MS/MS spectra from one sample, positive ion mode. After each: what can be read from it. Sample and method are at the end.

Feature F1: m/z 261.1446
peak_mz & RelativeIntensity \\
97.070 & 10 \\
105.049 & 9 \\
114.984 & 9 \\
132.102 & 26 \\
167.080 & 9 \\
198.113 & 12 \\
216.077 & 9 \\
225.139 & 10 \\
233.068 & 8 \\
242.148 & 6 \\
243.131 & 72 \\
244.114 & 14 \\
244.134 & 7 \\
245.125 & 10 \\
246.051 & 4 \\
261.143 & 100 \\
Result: Ion formula probably C11H21N2O5+. Confidence 0.81. tR 0.8 min.
Peak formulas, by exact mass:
- 261.143: precursor
- 243.131: C11H19N2O4+ (loss of H2O)
- 198.113: C10H16NO3+ (loss of CH5NO2)
- 167.080: C8H11N2O2+ (loss of C3H10O3)
- 132.102: C6H14NO2+

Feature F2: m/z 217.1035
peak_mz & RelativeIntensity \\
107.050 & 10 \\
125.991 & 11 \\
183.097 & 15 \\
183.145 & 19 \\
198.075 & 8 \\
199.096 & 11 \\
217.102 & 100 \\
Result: Ion formula probably C6H13N6O3+. This scan alone may not settle the call. tR 1.1 min.

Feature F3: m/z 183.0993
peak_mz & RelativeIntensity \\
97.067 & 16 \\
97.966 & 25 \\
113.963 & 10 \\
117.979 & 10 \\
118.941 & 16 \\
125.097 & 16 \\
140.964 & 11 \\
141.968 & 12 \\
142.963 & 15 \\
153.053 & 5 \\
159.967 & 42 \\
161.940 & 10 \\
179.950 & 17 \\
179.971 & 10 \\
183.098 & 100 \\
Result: Reads as inorganic or metal-containing ion. This scan alone may not settle the call. Confidence 0.77. tR 0.8 min.

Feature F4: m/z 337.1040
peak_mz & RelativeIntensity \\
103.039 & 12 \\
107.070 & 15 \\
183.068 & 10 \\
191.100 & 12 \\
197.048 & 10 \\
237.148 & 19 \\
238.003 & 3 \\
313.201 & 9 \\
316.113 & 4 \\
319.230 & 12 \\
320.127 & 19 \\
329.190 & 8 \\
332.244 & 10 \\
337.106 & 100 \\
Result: Ion formula probably C18H18NaO5+. This ion alone may not settle the call. tR 0.9 min.

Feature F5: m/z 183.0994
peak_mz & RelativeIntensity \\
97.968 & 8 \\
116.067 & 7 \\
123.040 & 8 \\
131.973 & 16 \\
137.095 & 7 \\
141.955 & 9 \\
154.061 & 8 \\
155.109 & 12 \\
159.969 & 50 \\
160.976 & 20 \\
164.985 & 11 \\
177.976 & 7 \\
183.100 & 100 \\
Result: Reads as inorganic or metal-containing ion. This scan alone may not settle the call. Confidence 0.63. tR 0.8 min.

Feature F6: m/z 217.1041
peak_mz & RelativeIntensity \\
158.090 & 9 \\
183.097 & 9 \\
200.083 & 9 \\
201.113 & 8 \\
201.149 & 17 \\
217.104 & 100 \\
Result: Ion formula probably C6H13N6O3+. This scan alone may not settle the call. tR 0.9 min.

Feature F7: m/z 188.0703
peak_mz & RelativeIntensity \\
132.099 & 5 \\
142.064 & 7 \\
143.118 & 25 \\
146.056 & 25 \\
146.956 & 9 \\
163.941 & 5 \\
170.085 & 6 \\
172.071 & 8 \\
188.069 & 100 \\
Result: Ion formula C11H10NO2+; adduct and structure open. tR 0.8 min.

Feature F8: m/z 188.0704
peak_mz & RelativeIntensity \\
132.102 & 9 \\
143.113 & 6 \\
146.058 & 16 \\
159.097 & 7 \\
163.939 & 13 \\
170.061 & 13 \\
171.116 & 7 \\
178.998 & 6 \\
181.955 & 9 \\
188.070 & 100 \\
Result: Ion formula probably C11H10NO2+. tR 0.8 min.

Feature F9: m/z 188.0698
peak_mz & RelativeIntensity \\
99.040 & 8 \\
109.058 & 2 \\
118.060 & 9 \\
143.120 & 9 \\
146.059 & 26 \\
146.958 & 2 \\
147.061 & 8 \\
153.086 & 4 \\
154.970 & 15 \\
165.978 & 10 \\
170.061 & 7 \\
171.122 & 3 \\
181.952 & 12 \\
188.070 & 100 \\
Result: Ion formula C11H10NO2+; adduct and structure open. tR 0.8 min.

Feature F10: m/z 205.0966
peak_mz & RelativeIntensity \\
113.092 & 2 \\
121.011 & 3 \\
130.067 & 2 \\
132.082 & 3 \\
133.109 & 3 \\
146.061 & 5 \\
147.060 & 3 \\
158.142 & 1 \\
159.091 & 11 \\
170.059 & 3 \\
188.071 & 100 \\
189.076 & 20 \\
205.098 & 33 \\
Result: C11H13N2O2+; most likely C11H12N2O2 as [M+H]+. No structure assigned. This scan alone may not settle the call. Confidence 0.92. tR 0.8 min.
Candidates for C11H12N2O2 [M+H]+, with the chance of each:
- 2-(1H-indol-3-ylmethylamino)acetic acid, O=C(O)CNCc1c[nH]c2ccccc12 (12%)
- Tryptophan, NC(Cc1c[nH]c2ccccc12)C(=O)O (12%)
- Isotryptophan, NC(Cc1cc2ccccc2[nH]1)C(=O)O (7%)
- other (69%)
Peak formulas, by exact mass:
- 205.098: precursor
- 188.071: C11H10NO2+ (loss of NH3)
- 159.091: C10H11N2+ (loss of CH2O2)

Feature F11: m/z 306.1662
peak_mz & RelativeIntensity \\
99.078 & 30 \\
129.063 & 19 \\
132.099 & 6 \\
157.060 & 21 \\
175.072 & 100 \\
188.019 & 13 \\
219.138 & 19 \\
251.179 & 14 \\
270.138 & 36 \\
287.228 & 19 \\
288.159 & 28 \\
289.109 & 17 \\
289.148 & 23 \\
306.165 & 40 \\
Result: Ion formula probably C12H24N3O6+. This scan alone may not settle the call. tR 0.9 min.

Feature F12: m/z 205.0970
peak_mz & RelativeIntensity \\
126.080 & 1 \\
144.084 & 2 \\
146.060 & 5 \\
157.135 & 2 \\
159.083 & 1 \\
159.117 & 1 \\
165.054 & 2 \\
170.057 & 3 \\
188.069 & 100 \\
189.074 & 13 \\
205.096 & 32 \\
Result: C11H13N2O2+; most likely C11H12N2O2 as [M+H]+. No structure assigned. This scan alone may not settle the call. Confidence 0.92. tR 0.8 min.
Candidates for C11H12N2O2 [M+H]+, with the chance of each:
- 2-(1H-indol-3-ylmethylamino)acetic acid, O=C(O)CNCc1c[nH]c2ccccc12 (12%)
- Tryptophan, NC(Cc1c[nH]c2ccccc12)C(=O)O (12%)
- Isotryptophan, NC(Cc1cc2ccccc2[nH]1)C(=O)O (7%)
- other (69%)
Peak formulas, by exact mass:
- 205.096: precursor
- 188.069: C11H10NO2+ (loss of NH3)
- 146.060: C9H8NO+ (loss of C2H5NO)

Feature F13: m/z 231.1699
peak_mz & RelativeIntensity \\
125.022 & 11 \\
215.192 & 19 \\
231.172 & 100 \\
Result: Ion formula probably C11H23N2O3+. This scan alone may not settle the call. tR 0.8 min.

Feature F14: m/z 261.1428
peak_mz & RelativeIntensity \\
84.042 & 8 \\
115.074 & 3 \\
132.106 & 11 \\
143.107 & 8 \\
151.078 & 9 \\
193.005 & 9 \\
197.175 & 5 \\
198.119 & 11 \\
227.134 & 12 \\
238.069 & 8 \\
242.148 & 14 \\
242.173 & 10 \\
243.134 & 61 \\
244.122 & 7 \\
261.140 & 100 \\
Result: Tentative formulas, best first: C11H21N2O5+ (27% of fragment height). The first would be C11H20N2O5 as [M+H]+. Assuming C11H21N2O5+: main product ions: 243.134 C11H19N2O4+, 143.107 C8H15O2+, 115.074 C6H11O2+. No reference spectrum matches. tR 0.8 min.

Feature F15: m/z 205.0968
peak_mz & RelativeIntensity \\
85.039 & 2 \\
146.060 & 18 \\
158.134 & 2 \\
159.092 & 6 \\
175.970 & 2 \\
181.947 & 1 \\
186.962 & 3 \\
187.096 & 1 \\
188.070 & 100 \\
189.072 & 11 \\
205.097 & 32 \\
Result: Likely Tryptophan, NC(Cc1c[nH]c2ccccc12)C(=O)O (C11H12N2O2, [M+H]+). Likely class: Indoles and derivatives. Confidence 0.82. tR 0.8 min.
Candidates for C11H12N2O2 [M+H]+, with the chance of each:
- Tryptophan, NC(Cc1c[nH]c2ccccc12)C(=O)O (82%)
- other (18%)
Peak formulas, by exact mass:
- 205.097: precursor
- 188.070: C11H10NO2+ (loss of NH3)
- 159.092: C10H11N2+ tryptophan immonium
- 146.060: C9H8NO+ (loss of C2H5NO)

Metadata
Species: Homo sapiens
Mass spectrometer: maXis
Preparation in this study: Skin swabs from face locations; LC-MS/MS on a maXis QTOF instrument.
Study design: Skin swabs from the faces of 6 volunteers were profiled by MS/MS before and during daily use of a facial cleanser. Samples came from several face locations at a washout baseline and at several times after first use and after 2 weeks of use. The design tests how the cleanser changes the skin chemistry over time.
Sample metadata: treatment: Colgate facial cleanser; material: facial skin swab; time: day 1, 24 hours after first use
Project: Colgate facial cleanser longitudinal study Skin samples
